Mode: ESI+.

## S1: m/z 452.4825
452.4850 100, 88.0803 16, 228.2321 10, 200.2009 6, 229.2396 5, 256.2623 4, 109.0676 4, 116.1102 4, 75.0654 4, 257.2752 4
Best ion formula, uncertain: C30H62NO+. This scan alone may not settle the call. tR 433 s.

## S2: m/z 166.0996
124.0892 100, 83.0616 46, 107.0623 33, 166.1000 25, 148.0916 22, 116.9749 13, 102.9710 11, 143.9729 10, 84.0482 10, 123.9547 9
Precursor loses C2H2O to 124.0892. Formula: undetermined. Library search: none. tR 559 s.

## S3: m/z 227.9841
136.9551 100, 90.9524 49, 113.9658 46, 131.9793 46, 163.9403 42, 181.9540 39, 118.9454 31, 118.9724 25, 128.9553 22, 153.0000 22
Reads as inorganic or metal-containing ion. This scan alone may not settle the call. tR 585 s.

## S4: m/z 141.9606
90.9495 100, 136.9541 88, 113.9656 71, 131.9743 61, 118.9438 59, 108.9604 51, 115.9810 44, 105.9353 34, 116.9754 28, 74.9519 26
Reads as inorganic or metal-containing ion. tR 623 s.

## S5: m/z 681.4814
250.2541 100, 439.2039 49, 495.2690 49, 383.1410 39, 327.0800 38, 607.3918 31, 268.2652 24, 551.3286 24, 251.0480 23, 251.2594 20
Best ion formula, uncertain: C42H67NO4P+. The selected precursor is its M+1 isotope peak. tR 483 s.

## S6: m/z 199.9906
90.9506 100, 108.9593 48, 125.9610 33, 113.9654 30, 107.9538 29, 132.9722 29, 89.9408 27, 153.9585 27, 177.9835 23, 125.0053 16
Reads as inorganic or metal-containing ion. This scan alone may not settle the call. tR 581 s.

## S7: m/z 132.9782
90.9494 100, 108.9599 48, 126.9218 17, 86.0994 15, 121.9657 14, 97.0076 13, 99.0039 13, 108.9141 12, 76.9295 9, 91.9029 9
Reads as inorganic or metal-containing ion. tR 590 s.

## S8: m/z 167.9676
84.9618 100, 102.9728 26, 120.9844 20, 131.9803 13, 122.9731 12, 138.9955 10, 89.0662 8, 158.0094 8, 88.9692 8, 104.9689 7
Reads as inorganic or metal-containing ion. tR 613 s.

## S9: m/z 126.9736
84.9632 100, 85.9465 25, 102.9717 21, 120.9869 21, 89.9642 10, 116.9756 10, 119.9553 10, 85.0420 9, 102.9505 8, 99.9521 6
Reads as inorganic or metal-containing ion. tR 579 s.

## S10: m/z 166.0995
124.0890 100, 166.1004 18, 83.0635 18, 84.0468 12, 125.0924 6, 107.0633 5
Precursor loses C2H2O to 124.0890. Candidate ion formulas, none certain: C6H17NO2P+ (42% of fragment height). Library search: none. tR 503 s.

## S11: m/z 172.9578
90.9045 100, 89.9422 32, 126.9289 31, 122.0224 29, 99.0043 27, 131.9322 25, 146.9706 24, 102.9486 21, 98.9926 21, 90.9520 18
Reads as inorganic or metal-containing ion. This scan alone may not settle the call. tR 589 s.

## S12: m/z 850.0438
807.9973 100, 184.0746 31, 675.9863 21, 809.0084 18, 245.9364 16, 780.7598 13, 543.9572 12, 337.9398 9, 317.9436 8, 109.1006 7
Precursor loses C3H6 to 807.9973. Formula: undetermined. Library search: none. tR 511 s.

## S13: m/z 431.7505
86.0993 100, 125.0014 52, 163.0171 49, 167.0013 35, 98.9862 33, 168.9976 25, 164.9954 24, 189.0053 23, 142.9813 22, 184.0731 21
Formula: undetermined. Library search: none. tR 326 s.

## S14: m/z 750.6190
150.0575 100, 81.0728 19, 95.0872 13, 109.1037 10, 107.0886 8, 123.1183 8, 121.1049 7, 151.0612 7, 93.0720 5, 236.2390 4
Formula: undetermined. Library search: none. tR 494 s.

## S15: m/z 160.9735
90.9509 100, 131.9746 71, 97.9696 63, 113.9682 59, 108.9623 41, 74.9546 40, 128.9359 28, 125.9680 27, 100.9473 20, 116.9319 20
Reads as inorganic or metal-containing ion. tR 566 s.

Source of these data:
Instrument: maXis
Study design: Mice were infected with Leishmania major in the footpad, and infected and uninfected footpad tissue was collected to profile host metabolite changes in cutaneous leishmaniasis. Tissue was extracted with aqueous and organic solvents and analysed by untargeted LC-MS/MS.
This injection: run type: pooled QC
Project: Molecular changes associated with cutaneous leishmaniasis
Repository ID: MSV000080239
